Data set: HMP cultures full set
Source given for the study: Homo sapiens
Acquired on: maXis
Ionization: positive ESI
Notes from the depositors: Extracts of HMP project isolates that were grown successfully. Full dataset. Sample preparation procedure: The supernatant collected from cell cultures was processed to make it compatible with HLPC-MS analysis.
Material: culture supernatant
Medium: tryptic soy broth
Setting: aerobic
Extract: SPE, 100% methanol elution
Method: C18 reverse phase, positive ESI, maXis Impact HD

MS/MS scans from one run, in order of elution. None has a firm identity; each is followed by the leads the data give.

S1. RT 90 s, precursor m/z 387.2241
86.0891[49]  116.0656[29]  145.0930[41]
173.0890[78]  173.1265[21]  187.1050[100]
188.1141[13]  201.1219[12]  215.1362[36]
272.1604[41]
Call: The ion is C17H31N4O6+. This scan alone may not settle the call.

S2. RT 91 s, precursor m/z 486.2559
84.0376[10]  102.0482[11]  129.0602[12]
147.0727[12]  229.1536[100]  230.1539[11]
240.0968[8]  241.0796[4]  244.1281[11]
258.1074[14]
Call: Best ion formula, uncertain: C21H36N5O8+. Estimated probability 0.78.
Assigned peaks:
- 229.1536 C11H21N2O3+
- 230.1539 C15H20NO+
- 240.0968 C10H14N3O4+
- 244.1281 C10H18N3O4+
- 258.1074 C10H16N3O5+

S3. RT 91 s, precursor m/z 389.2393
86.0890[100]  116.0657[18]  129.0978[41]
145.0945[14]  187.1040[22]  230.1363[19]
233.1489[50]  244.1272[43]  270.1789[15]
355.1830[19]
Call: The ion is C17H33N4O6+. This scan alone may not settle the call.

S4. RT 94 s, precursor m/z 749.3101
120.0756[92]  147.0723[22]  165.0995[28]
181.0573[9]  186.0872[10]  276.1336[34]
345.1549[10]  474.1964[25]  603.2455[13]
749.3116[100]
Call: Ion C32H45N8O13+, likely [M+H]+ of C32H44N8O13; structure open. Estimated probability 0.79.
Assigned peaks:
- 120.0756 C3H10N3O2+
- 186.0872 C7H12N3O3+
- 276.1336 C14H18N3O3+
- 749.3116 C32H45N8O13+ (precursor)
Chance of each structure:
- C=C(NC(=O)C(CCC(N)=O)NC(=O)C(N)Cc1ccccc1)C(=O)NC(CCC(=O)O)C(=O)NC(CCC(=O)O)C(=O)NC(CCC(N)=O)C(=O)O as [M+H]+ (in silico) 0.17
- NC(=O)CCC(NC(=O)C(CCC(=O)O)NC(=O)C(CCC(=O)O)NC(=O)C(CO)NC(=O)C(CCC(N)=O)NC(=O)C(N)Cc1ccccc1)C(=O)O as [M+H-H2O]+ 0.07
- not listed 0.76

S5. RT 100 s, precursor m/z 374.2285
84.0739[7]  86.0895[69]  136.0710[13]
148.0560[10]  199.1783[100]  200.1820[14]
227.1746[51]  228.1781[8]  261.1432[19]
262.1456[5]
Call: Ion C17H32N3O6+, likely [M+H]+ of C17H31N3O6; structure open. Much of the strong signal is not assigned to this ion.

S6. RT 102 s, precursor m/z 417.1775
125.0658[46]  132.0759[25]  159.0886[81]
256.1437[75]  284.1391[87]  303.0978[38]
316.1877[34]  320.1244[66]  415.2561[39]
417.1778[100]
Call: [M+H]+ of C20H24N4O6; probably O=C(O)CC(NC(=O)C(Cc1c[nH]c2ccccc12)NC(=O)C1CCCN1)C(=O)O or a near isomer. Estimated probability 0.78.
Assigned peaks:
- 132.0759 C4H10N3O2+
- 256.1437 C15H18N3O+ (loss of C5H7NO5)
- 284.1391 C16H18N3O2+ (loss of C4H7NO4)
- 303.0978 C15H15N2O5+ (loss of C5H10N2O)
- 316.1877 C17H24N4O2+•
- 320.1244 C15H18N3O5+ (loss of C5H7NO)
- 417.1778 C20H25N4O6+ (precursor)
Chance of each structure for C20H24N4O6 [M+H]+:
- O=C(O)CC(NC(=O)C(Cc1c[nH]c2ccccc12)NC(=O)C1CCCN1)C(=O)O 0.78
- not listed 0.22

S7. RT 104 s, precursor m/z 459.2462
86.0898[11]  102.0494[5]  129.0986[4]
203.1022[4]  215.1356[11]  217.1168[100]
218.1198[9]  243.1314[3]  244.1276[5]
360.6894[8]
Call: Best ion formula, uncertain: C21H41NaO7P+. This spectrum alone may not be enough to confirm it. Much of the strong signal is not assigned to this ion.

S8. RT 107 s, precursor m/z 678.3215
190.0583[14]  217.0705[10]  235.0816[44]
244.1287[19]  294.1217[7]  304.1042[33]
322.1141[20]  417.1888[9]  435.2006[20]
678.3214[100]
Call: Best ion formula, uncertain: C29H44N9O10+. Estimated probability 0.84.

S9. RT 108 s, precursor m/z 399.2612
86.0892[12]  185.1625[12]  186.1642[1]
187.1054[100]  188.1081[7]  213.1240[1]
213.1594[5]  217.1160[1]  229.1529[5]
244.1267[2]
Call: Best ion formula, uncertain: C19H35N4O5+. This scan alone may not settle the call.

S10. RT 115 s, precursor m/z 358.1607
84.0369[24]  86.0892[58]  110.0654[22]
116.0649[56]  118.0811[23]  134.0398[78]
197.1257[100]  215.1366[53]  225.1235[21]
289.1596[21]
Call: Best ion formula, uncertain: C15H24N3O7+. This scan alone may not settle the call. Much of the strong signal is not assigned to this ion.

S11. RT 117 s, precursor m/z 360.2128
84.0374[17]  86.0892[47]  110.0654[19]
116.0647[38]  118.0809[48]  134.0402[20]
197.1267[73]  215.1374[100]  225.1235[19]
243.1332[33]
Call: Ion C16H30N3O6+, likely [M+H]+ of C16H29N3O6; structure open.

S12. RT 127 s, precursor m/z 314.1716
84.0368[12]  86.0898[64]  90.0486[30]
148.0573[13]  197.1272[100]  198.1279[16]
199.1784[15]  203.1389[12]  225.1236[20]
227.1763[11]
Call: Ion C14H24N3O5+, likely [M+H]+ of C14H23N3O5; structure open. Estimated probability 0.75.
Assigned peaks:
- 197.1272 C10H17N2O2+ (loss of C4H7NO3)
- 199.1784 C11H23N2O+ (loss of C3HNO4)
- 203.1389 C9H19N2O3+ (loss of C5H5NO2)
- 225.1236 C11H17N2O3+ (loss of C3H7NO2)
- 227.1763 C12H23N2O2+ (loss of C2HNO3)
Chance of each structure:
- CCC(C)C(NC(=O)C1CCC(=O)N1)C(=O)NC(C)C(=O)O as [M+H]+ (in silico) 0.06
- Glu-Ile-Ala, CCC(C)C(NC(=O)C(N)CCC(=O)O)C(=O)NC(C)C(=O)O as [M+H-H2O]+ 0.04
- not listed 0.90

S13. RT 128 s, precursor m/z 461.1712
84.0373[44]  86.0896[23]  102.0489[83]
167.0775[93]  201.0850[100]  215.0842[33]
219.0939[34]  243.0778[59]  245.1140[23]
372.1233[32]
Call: Ion C18H29N4O8S+, likely [M+H]+ of C18H28N4O8S; structure open. Estimated probability 0.80.
Assigned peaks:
- 201.0850 C8H13N2O4+
- 219.0939 C12H15N2S+
- 243.0778 C10H15N2O3S+
- 245.1140 C10H17N2O5+
- 372.1233 C15H22N3O6S+ (loss of C3H7NO2)
Chance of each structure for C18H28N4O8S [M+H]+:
- CSCCC(NC(=O)C1CCC(=O)N1)C(=O)NC(CCC(=O)O)C(=O)NC(C)C(=O)O (in silico) 0.21
- not listed 0.79

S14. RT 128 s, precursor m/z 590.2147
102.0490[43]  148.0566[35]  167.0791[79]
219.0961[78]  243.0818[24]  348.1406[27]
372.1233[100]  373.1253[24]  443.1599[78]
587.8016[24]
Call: Ion C23H36N5O11S+, likely [M+H]+ of C23H35N5O11S; structure open. Estimated probability 0.86.
Chance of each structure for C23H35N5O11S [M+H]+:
- CSCCC(NC(=O)C1CCC(=O)N1)C(=O)NC(CCC(=O)O)C(=O)NC(C)C(=O)NC(CCC(=O)O)C(=O)O (in silico) 0.21
- not listed 0.79

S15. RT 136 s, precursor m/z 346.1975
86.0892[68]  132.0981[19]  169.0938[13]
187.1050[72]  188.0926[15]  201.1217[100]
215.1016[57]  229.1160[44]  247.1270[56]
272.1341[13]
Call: Best ion formula, uncertain: C15H28N3O6+. Estimated probability 0.54.
Assigned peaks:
- 188.0926 C8H14NO4+ (loss of C7H14N2O2)
- 201.1217 C9H17N2O3+ (loss of C6H11NO3)
- 215.1016 C9H15N2O4+ (loss of C6H13NO2)
- 229.1160 C10H17N2O4+ (loss of C5H11NO2)
- 247.1270 C10H19N2O5+ (loss of C5H9NO)
- 272.1341 C12H20N2O5+•
Chance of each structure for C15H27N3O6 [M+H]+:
- Leu-Asp-Val, CC(C)CC(N)C(=O)NC(CC(=O)O)C(=O)NC(C(=O)O)C(C)C 0.20
- Val-Asp-Leu, CC(C)CC(NC(=O)C(CC(=O)O)NC(=O)C(N)C(C)C)C(=O)O 0.10
- Val-Asp-Ile, CCC(C)C(NC(=O)C(CC(=O)O)NC(=O)C(N)C(C)C)C(=O)O 0.08
- not listed 0.62
